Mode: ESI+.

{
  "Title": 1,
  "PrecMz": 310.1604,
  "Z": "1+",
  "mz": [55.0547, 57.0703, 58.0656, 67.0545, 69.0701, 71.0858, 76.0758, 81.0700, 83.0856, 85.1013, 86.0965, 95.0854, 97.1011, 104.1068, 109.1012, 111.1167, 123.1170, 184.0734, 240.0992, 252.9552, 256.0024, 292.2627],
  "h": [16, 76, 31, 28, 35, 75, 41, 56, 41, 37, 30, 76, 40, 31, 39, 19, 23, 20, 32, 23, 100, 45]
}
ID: Fragments with one fitting formula: 123.1170 C9H15+, 111.1167 C8H15+, 109.1012 C8H13+, 104.1068 C5H14NO+, 97.1011 C7H13+, 95.0854 C7H11+, 86.0965 C5H12N+, 85.1013 C6H13+, 83.0856 C6H11+, 81.0700 C6H9+, 76.0758 C3H10NO+, 71.0858 C5H11+, 69.0701 C5H9+, 67.0545 C5H7+, 58.0656 C3H8N+, 57.0703 C4H9+, 55.0547 C4H7+. Often a marker: 104.1068 (choline); isomers are possible. Retention 5.5 min.

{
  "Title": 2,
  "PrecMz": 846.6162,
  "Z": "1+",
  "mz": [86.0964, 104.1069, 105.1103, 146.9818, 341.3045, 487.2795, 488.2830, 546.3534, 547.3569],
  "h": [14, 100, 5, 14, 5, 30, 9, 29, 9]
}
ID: Fragments with one fitting formula: 104.1069 C5H14NO+, 86.0964 C5H12N+. Often a marker: 104.1069 (choline); isomers are possible. Retention 5.5 min.

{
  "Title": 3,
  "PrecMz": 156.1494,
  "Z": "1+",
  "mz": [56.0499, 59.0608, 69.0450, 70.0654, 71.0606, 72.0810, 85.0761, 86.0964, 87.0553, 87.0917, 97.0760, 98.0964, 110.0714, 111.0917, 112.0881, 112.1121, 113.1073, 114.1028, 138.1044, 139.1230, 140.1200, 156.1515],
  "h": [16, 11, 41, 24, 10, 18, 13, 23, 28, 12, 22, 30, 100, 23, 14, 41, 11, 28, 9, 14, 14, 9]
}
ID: C8H18N3+; most likely C8H17N3 as [M+H]+. No structure assigned. Retention 5.9 min.
Annotated peaks: 56.0499: C3H6N+; 59.0608: C2H7N2+ (C6H11N lost); 69.0450: C3H5N2+ (C5H13N lost); 70.0654: C4H8N+ (C4H10N2 lost); 71.0606: C3H7N2+ (C5H11N lost); 72.0810: C4H10N+ (C4H8N2 lost); 85.0761: C4H9N2+ (C4H9N lost); 86.0964: C5H12N+ (C3H6N2 lost); 87.0917: C4H11N2+ (C4H7N lost); 97.0760: C5H9N2+ (C3H9N lost); 98.0964: C6H12N+ (C2H6N2 lost); 111.0917: C6H11N2+ (C2H7N lost); 112.0881: C5H10N3+ (C3H8 lost); 112.1121: C7H14N+ (CH4N2 lost); 113.1073: C6H13N2+ (C2H5N lost); 114.1028: C5H12N3+ (C3H6 lost); 139.1230: C8H15N2+ (NH3 lost)

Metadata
Species: Mus musculus
Instrument: Q-Exactive
Preparation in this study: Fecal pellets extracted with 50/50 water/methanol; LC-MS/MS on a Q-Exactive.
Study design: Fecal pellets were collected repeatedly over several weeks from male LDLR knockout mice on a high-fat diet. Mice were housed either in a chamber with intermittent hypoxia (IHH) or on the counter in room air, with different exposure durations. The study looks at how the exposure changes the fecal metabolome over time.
Cage: 12
Dose: 4 weeks
Medium: high-fat diet
Extract: 50/50 water/methanol
Treatment: room air control
Setting: On counter
Material: feces
Time: collection 9
Genotype: LDLR knockout
Latitude and longitude as deposited: 32.84 N, 117.26 W
Study: Mouse Fecal Metabolites
